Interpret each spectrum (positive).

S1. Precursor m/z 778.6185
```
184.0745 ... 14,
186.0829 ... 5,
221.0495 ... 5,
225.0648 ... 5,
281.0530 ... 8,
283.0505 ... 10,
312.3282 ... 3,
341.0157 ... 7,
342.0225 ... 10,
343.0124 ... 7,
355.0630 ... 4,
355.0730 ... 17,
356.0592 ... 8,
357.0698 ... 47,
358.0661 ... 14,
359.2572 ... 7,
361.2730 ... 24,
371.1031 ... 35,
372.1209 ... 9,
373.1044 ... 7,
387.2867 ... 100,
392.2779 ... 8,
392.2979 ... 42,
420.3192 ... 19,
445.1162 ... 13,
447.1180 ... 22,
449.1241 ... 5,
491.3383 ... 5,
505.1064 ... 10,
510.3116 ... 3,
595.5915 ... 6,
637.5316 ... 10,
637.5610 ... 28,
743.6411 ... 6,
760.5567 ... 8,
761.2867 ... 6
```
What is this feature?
Composition C44H85NNaO8+; not identified further. Another ion of the same compound would help confirm this. Retention 449 s.

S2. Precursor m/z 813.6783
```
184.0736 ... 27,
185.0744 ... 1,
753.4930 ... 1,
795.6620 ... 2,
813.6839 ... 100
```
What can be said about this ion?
Likely the lipid SM 42:2;O2 (C47H93N2O6P, [M+H]+). Confidence 0.74. Retention 455 s.
Peak assignments: 813.6839: C47H94N2O6P+ precursor; 184.0736: C5H15NO4P+

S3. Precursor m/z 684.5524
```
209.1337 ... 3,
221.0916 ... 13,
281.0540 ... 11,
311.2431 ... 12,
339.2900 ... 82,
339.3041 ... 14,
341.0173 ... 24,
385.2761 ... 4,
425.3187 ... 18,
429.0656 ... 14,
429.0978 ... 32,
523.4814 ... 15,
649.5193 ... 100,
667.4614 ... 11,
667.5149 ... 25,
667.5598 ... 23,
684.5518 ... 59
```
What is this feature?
Composition C43H74NO5+; not identified further. Retention 457 s.

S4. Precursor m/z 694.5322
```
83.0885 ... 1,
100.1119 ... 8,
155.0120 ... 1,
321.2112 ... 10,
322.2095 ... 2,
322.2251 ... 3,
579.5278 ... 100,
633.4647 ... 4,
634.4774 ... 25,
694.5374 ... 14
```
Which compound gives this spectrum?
Composition C37H77NO8P+; not identified further. Retention 480 s.

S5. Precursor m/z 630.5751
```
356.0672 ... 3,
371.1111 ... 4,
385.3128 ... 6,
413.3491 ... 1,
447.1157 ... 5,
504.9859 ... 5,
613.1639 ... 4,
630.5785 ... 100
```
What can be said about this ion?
Composition C39H77NNaO3+; not identified further. Another ion of the same compound would help confirm this. Retention 500 s.

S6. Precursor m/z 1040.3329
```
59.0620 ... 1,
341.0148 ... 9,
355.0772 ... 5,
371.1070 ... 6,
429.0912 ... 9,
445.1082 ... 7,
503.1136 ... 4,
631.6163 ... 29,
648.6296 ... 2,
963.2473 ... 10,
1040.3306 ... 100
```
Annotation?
Reads as siloxane background ion. A better scan would help confirm this. Confidence 0.93. Retention 517 s.

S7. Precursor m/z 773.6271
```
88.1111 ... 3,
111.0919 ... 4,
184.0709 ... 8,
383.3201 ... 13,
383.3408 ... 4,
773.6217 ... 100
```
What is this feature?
Fragments with one fitting formula: 111.0919 C6H11N2+, 88.1111 C5H14N+. Retention 534 s.

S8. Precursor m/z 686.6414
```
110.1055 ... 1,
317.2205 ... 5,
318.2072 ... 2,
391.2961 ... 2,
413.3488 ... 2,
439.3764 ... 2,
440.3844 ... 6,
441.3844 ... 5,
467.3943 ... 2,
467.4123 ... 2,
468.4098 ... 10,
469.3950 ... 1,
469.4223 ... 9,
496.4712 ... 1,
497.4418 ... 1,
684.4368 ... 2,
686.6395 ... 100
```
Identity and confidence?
Composition C43H85NNaO3+; not identified further. Another ion of the same compound would help confirm this. Retention 546 s.

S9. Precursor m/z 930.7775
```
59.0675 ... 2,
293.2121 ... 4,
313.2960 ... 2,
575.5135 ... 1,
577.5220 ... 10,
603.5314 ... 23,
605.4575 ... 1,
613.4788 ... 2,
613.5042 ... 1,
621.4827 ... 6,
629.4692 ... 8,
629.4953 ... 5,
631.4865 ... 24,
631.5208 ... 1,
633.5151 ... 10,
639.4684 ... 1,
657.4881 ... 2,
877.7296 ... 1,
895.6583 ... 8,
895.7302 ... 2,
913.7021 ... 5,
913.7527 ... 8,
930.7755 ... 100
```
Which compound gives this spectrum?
Composition C57H104NO8+; not identified further. Likely class: Glycerolipids. Confidence 0.94. Retention 547 s.
Peak assignments: 930.7755: C57H104NO8+ precursor; 913.7527: C57H101O8+ loss of NH3; 629.4953: C36H69O8+; 613.4788: C39H65O5+; 603.5314: C39H71O4+; 293.2121: C18H29O3+

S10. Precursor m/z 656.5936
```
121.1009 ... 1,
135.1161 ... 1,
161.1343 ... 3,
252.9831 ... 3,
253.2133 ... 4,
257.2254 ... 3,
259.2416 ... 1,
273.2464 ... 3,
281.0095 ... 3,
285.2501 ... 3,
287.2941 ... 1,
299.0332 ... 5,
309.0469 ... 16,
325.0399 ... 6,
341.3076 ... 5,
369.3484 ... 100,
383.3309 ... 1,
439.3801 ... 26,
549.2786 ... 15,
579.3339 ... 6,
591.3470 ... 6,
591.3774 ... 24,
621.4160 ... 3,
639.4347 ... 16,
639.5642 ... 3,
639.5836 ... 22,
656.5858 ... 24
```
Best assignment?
Ion formula probably C43H78NO3+. A better scan would help confirm this. Retention 576 s.

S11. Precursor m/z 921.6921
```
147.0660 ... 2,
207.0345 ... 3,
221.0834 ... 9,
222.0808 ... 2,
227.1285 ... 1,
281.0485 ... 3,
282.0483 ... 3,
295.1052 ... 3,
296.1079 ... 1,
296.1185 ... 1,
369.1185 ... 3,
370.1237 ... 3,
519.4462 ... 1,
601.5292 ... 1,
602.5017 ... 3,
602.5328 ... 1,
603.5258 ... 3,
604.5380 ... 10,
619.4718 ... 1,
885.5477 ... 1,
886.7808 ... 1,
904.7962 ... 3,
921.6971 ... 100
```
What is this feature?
Composition C59H94NaO6+; not identified further. Another ion of the same compound would help confirm this. Retention 582 s.

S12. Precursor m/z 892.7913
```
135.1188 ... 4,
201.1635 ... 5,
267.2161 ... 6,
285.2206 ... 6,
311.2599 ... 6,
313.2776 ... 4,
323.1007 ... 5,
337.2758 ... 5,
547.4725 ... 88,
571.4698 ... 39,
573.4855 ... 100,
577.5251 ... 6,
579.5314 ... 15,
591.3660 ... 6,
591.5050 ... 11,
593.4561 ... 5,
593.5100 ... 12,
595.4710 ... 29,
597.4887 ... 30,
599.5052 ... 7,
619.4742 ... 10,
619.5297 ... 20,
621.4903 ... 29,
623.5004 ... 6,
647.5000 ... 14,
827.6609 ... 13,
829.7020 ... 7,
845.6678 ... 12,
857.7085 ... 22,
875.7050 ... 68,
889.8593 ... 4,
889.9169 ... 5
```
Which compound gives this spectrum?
Ion formula probably C55H106NO7+. Retention 590 s.

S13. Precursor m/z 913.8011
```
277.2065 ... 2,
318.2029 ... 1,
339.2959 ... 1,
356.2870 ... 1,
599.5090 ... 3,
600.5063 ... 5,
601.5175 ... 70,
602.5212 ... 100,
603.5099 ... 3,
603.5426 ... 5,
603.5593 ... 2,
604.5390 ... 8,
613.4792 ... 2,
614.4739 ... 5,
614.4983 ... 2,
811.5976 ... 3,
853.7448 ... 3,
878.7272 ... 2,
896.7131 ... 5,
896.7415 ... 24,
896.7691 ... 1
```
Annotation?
Composition C58H106NO6+; not identified further. The selected precursor is its M+1 isotope peak. Retention 590 s.

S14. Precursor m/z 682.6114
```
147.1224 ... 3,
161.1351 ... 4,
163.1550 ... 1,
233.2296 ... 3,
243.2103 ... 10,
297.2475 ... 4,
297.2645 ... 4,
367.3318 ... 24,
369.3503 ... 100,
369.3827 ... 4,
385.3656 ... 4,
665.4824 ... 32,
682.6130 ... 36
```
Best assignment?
Likely the lipid CE 18:2;O (C45H76O3, [M+NH4]+). A better scan would help confirm this. Confidence 0.83. Retention 596 s.
Peak assignments: 682.6130: C45H80NO3+ precursor; 385.3656: C24H49O3+; 369.3503: C27H45+; 243.2103: C18H27+

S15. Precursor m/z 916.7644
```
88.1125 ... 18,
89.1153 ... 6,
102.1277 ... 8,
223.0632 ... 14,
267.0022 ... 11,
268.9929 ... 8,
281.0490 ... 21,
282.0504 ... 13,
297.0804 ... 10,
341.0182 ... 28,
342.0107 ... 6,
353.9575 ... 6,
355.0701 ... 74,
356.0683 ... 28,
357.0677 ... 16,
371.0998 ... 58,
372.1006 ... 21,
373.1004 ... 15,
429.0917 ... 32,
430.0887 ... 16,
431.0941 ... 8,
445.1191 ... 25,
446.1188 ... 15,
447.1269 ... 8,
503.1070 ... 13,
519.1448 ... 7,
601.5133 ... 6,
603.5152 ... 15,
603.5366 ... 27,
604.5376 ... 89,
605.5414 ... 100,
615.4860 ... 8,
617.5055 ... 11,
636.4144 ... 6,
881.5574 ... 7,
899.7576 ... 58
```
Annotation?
Fragments with one fitting formula: 102.1277 C6H16N+, 88.1125 C5H14N+. Retention 603 s.

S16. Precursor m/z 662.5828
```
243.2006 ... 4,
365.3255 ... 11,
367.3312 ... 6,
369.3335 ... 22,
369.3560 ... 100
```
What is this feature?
Ion formula probably C45H76NO2+. Much of the strong signal is not assigned to this ion. Retention 624 s.

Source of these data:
Run type: pooled QC
Data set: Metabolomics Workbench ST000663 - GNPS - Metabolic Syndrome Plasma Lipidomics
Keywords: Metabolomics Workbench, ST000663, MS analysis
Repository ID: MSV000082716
